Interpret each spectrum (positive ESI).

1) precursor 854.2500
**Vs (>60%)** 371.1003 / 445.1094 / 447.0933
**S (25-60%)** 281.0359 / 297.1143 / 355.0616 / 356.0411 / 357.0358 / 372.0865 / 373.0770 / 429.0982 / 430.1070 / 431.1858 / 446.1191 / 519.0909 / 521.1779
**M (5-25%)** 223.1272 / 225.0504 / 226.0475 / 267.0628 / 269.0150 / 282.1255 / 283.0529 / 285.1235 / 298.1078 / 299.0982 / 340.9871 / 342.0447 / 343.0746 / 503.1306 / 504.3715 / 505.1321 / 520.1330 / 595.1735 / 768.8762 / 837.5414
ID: Likely siloxane background ion. A better scan would help confirm this. tR 18.8 min.

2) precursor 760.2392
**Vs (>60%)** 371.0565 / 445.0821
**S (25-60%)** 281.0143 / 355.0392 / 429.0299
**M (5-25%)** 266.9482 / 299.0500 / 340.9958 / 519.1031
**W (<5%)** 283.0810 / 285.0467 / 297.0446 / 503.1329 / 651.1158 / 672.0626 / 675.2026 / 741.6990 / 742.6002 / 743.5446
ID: Likely siloxane background ion. A better scan would help confirm this. tR 19.1 min.

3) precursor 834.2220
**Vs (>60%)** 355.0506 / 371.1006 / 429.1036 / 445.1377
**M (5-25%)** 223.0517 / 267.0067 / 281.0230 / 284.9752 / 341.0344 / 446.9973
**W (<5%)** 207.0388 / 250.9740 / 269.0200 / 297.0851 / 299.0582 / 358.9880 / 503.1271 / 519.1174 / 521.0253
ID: Likely siloxane background ion. A better scan would help confirm this. tR 19.4 min.

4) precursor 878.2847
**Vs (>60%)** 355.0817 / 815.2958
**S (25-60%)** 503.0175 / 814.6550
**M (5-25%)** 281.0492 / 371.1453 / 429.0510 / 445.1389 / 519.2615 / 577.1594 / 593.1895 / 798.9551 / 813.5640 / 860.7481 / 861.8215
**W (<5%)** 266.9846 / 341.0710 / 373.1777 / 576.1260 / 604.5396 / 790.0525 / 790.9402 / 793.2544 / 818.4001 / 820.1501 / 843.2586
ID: Likely siloxane background ion. A better scan would help confirm this. tR 19.8 min.

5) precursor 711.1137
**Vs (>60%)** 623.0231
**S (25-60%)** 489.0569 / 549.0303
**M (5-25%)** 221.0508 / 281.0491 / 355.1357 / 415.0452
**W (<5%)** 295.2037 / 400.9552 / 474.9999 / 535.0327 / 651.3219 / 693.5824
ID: Likely siloxane background ion. A better scan would help confirm this. tR 19.9 min.

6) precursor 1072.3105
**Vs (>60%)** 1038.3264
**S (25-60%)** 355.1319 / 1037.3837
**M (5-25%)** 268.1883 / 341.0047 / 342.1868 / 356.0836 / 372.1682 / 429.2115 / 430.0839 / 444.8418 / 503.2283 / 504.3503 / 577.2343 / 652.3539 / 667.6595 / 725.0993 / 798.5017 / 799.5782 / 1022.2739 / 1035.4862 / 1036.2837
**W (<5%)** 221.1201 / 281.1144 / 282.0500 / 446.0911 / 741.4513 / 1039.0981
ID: Mass differences fit H2S to 1038.3264, 2 H2O to 1036.2837. tR 20.2 min.

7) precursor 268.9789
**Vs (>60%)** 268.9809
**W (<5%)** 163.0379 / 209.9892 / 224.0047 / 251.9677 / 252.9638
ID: Likely inorganic or metal-containing ion. A better scan would help confirm this. tR 20.3 min.

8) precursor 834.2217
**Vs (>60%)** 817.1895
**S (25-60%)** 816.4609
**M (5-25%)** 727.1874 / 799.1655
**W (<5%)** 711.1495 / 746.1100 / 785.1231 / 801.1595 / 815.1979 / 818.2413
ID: Likely siloxane background ion. A better scan would help confirm this. tR 20.4 min.

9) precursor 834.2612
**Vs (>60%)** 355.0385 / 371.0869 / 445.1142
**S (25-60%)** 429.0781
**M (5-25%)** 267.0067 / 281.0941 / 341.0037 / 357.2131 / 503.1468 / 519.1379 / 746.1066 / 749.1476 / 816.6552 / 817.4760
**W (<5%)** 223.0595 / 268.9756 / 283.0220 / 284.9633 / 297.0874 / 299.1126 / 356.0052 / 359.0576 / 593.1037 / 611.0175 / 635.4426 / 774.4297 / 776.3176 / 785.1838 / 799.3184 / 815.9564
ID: Likely siloxane background ion. A better scan would help confirm this. tR 20.7 min.

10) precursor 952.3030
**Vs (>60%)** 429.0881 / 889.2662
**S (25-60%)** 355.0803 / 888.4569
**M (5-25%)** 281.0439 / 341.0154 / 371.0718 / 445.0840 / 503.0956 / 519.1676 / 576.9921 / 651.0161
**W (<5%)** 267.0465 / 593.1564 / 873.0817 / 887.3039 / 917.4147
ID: Likely siloxane background ion. A better scan would help confirm this. tR 21.0 min.

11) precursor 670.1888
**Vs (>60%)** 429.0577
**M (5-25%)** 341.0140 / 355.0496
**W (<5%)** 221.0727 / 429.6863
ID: Likely siloxane background ion. A better scan would help confirm this. tR 21.0 min.

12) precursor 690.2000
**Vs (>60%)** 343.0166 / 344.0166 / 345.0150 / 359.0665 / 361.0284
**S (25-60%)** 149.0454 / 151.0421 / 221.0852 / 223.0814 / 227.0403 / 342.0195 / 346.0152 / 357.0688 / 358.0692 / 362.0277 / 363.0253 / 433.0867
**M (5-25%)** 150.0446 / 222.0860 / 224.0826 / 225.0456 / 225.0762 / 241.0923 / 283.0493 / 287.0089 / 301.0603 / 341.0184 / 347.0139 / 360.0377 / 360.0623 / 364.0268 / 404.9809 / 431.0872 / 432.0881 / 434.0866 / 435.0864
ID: Tentative formulas, best first: C30H37NNaO16+, score 0.11. tR 21.6 min.

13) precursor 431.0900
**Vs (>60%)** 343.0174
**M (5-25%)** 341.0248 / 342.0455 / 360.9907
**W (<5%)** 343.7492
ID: Tentative formulas, best first: C26H16NaO5+, score 0.29. tR 21.6 min.

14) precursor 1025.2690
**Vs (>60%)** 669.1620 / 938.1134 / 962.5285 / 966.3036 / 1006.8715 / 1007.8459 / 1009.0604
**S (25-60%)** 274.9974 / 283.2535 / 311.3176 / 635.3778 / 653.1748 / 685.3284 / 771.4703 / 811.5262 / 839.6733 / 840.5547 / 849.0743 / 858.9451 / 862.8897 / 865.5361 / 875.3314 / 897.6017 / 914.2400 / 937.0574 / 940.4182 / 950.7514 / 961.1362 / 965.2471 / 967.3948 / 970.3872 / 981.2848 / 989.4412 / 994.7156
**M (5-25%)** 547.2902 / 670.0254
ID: Mass differences fit CO2 to 981.2848, C2H4O2 to 965.2471. tR 21.8 min.

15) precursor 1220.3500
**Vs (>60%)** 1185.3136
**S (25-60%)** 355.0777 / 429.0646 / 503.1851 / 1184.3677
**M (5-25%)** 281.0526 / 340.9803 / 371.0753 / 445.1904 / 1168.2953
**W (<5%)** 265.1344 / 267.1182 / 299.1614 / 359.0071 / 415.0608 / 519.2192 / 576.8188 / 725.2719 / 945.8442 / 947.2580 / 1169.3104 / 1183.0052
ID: Mass differences fit H2O + NH3 to 1185.3136, HCl to 1184.3677. tR 22.1 min.

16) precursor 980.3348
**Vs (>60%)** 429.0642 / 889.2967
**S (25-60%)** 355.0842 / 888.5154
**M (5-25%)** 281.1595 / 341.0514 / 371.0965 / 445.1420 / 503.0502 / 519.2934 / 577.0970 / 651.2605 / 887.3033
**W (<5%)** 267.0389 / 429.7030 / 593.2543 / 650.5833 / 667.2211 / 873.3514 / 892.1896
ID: Likely siloxane background ion. A better scan would help confirm this. tR 22.2 min.

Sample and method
Mass spectrometer: LTQ Velos ETD
Method: lipidomics LC-MS/MS positive mode
Run type: blank
Title: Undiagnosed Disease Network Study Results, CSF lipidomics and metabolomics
